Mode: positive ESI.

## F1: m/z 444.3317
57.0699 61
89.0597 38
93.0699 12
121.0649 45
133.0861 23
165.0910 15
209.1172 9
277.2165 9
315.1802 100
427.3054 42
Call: [M+NH4]+ of C24H42O6, probably CC(C)(C)CC(C)(C)c1ccc(OCCOCCOCCOCCOCCO)cc1.
Possible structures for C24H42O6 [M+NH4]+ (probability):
CC(C)(C)CC(C)(C)c1ccc(OCCOCCOCCOCCOCCO)cc1 (0.76)
other (0.24)
Peaks:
427.3054 C24H43O6+ loss of NH3
315.1802 C16H27O6+ (*c1ccc(OCCOCCOCCOCCOCCO)cc1)
209.1172 C12H17O3+
165.0910 C10H13O2+
121.0649 C8H9O+
93.0699 C7H9+
57.0699 C4H9+ (*C(C)(C)C)

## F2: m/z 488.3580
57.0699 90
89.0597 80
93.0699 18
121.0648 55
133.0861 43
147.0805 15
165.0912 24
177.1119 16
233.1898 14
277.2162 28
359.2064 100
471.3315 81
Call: [M+NH4]+ of C26H46O7, probably CC(C)(C)CC(C)(C)c1ccc(OCCOCCOCCOCCOCCOCCO)cc1.
Possible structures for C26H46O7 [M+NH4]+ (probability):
CC(C)(C)CC(C)(C)c1ccc(OCCOCCOCCOCCOCCOCCO)cc1 (0.78)
other (0.22)
Peaks:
471.3315 C26H47O7+ loss of NH3
359.2064 C18H31O7+ (*c1ccc(OCCOCCOCCOCCOCCOCCO)cc1)
233.1898 C16H25O+ (*CCOc1ccc(C(C)(C)CC(C)(C)C)cc1)
165.0912 C10H13O2+
147.0805 C10H11O+
121.0648 C8H9O+
93.0699 C7H9+
57.0699 C4H9+ (*C(C)(C)C)

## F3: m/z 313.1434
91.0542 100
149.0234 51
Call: [M+H]+ of C19H20O4; probably Benzyl butyl phthalate, CCCCOC(=O)c1ccccc1C(=O)OCc1ccccc1 or a near isomer.
Possible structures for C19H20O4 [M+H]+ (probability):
Benzyl butyl phthalate, CCCCOC(=O)c1ccccc1C(=O)OCc1ccccc1 (0.86)
other (0.14)
Peaks:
149.0234 C8H5O3+
91.0542 C7H7+

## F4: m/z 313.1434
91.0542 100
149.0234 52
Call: [M+H]+ of C19H20O4; probably Benzyl butyl phthalate, CCCCOC(=O)c1ccccc1C(=O)OCc1ccccc1 or a near isomer.
Possible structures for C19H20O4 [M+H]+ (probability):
Benzyl butyl phthalate, CCCCOC(=O)c1ccccc1C(=O)OCc1ccccc1 (0.86)
other (0.14)
Peaks:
149.0234 C8H5O3+
91.0542 C7H7+

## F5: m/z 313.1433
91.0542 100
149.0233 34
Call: [M+H]+ of C19H20O4; probably Benzyl butyl phthalate, CCCCOC(=O)c1ccccc1C(=O)OCc1ccccc1 or a near isomer.
Possible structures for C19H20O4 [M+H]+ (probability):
Benzyl butyl phthalate, CCCCOC(=O)c1ccccc1C(=O)OCc1ccccc1 (0.86)
other (0.14)
Peaks:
149.0233 C8H5O3+
91.0542 C7H7+

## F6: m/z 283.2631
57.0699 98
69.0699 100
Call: Ion C18H35O2+, likely [M+H]+ of C18H34O2; structure open. This scan alone may not settle the call.
Peaks:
69.0699 C5H9+
57.0699 C4H9+

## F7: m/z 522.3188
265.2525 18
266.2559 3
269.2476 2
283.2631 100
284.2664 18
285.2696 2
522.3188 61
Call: Composition C25H49NO8P+; not identified further. This scan alone may not settle the call.
Peaks:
522.3188 precursor
283.2631 C18H35O2+
265.2525 C18H33O+

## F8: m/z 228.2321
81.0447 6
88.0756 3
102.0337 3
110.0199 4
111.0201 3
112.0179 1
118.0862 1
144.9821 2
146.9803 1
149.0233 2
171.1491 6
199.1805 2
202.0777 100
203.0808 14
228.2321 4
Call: Unknown.

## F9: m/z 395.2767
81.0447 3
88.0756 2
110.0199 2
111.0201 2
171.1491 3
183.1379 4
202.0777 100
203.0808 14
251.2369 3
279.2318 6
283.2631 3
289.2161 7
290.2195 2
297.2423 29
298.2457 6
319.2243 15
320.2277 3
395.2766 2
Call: Ranked ion formulas (unconfirmed): C21H40NaO5+, score 0.08.

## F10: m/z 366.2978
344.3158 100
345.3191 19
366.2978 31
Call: Composition C20H41NNaO3+; not identified further. Another ion of the same compound would help confirm this. Much of the strong signal is not assigned to this ion.

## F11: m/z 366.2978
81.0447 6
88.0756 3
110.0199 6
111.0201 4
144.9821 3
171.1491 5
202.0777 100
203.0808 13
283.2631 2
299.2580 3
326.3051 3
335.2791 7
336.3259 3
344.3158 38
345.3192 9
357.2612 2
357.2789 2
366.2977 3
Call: Composition C20H41NNaO3+; not identified further. Another ion of the same compound would help confirm this. Much of the strong signal is not assigned to this ion.

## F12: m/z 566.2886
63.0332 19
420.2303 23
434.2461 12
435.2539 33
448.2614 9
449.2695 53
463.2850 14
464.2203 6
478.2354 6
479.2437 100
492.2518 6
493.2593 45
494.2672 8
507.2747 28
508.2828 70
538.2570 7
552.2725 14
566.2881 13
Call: Precursor loses C5H8O4 to 434.2461, C6H10O4 to 420.2303.

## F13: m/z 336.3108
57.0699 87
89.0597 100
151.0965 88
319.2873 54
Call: [M+NH4]+ of C18H38O4; a weak lead is Triethylene Glycol Monododecyl Ether, CCCCCCCCCCCCOCCOCCOCCO or something close to it.
Possible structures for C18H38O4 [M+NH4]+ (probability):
Triethylene Glycol Monododecyl Ether, CCCCCCCCCCCCOCCOCCOCCO (0.46)
other (0.54)
Peaks:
151.0965 C6H15O4+
57.0699 C4H9+

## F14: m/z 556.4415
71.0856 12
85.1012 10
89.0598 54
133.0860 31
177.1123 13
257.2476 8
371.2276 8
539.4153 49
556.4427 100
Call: [M+NH4]+ of C28H58O9; a weak lead is Octaethylene glycol monododecyl ether, CCCCCCCCCCCCOCCOCCOCCOCCOCCOCCOCCOCCO or something close to it.
Possible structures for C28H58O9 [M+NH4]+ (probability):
Octaethylene glycol monododecyl ether, CCCCCCCCCCCCOCCOCCOCCOCCOCCOCCOCCOCCO (0.55)
other (0.45)
Peaks:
556.4427 precursor
539.4153 C28H59O9+ loss of NH3
371.2276 C16H35O9+
257.2476 C16H33O2+
177.1123 C8H17O4+
133.0860 C6H13O3+
89.0598 C4H9O2+
85.1012 C6H13+
71.0856 C5H11+

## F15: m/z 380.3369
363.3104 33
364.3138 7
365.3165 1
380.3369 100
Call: Tentative composition C20H46NO5+.
Peaks:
380.3369 precursor
363.3104 C20H43O5+ loss of NH3

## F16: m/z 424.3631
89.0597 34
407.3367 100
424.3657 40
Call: [M+NH4]+ of C22H46O6; probably Laureth-5, CCCCCCCCCCCCOCCOCCOCCOCCOCCO or a near isomer. This scan alone may not settle the call.
Possible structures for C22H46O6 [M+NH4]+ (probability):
Laureth-5, CCCCCCCCCCCCOCCOCCOCCOCCOCCO (0.70)
other (0.30)
Peaks:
424.3657 precursor
407.3367 C22H47O6+ loss of NH3

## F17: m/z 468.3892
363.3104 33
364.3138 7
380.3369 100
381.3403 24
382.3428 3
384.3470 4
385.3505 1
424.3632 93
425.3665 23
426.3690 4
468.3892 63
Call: Tentative composition C24H54NO7+. This scan alone may not settle the call.

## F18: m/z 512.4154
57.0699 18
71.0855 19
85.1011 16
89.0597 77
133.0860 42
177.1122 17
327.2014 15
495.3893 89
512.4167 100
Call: [M+NH4]+ of C26H54O8; a weak lead is Dodecylheptaglycol, CCCCCCCCCCCCOCCOCCOCCOCCOCCOCCOCCO or something close to it. Likely class: Organooxygen compounds.
Possible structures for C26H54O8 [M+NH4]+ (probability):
Dodecylheptaglycol, CCCCCCCCCCCCOCCOCCOCCOCCOCCOCCOCCO (0.63)
other (0.37)
Peaks:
512.4167 precursor
495.3893 C26H55O8+ loss of NH3
327.2014 C14H31O8+
177.1122 C8H17O4+
133.0860 C6H13O3+
89.0597 C4H9O2+
85.1011 C6H13+
71.0855 C5H11+
57.0699 C4H9+

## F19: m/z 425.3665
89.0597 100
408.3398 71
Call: [M+NH4]+ of C22H46O6; probably Laureth-5, CCCCCCCCCCCCOCCOCCOCCOCCOCCO or a near isomer. The selected precursor is its M+1 isotope peak.

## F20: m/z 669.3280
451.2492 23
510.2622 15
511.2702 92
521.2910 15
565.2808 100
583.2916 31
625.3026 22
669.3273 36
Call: Ranked ion formulas (unconfirmed): C37H49O11+, score 0.21; C38H45N4O7+, score 0.09.

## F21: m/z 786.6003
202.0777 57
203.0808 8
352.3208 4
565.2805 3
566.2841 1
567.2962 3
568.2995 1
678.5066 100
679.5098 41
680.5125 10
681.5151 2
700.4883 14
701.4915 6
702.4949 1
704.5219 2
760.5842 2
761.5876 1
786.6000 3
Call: Composition C44H85NO8P+; not identified further. Likely class: Glycerophospholipids. This scan alone may not settle the call.
Peaks:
786.6000 precursor
678.5066 C36H73NO8P+

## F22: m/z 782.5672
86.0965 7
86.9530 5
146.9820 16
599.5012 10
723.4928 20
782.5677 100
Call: Probably PC 34:1, C42H82NO8P, as [M+Na]+.
Peaks:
782.5677 precursor
723.4928 C39H73NaO8P+ loss of C3H9N
599.5012 C37H68NaO4+
146.9820 C2H5NaO4P+
86.0965 C5H12N+

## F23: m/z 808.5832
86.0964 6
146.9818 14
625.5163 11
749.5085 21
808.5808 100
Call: Probably PC 36:2, C44H84NO8P, as [M+Na]+.
Peaks:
808.5808 precursor
749.5085 C41H75NaO8P+ loss of C3H9N
146.9818 C2H5NaO4P+
86.0964 C5H12N+

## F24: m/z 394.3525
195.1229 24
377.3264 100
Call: Ion C21H48NO5+, likely [M+NH4]+ of C21H44O5; structure open.
Possible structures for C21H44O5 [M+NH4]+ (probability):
2-[2-[2-(2-tridecoxyethoxy)ethoxy]ethoxy]ethanol, CCCCCCCCCCCCCOCCOCCOCCOCCO (0.12)
2-[2-[2-[2-(11-methyldodecoxy)ethoxy]ethoxy]ethoxy]ethanol, CC(C)CCCCCCCCCCOCCOCCOCCOCCO (0.05)
other (0.83)
Peaks:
377.3264 C21H45O5+ loss of NH3
195.1229 C8H19O5+

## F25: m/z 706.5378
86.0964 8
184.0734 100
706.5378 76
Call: [M+H]+ of PC 30:0, C38H76NO8P.
Peaks:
706.5378 precursor
184.0734 C5H15NO4P+
86.0964 C5H12N+
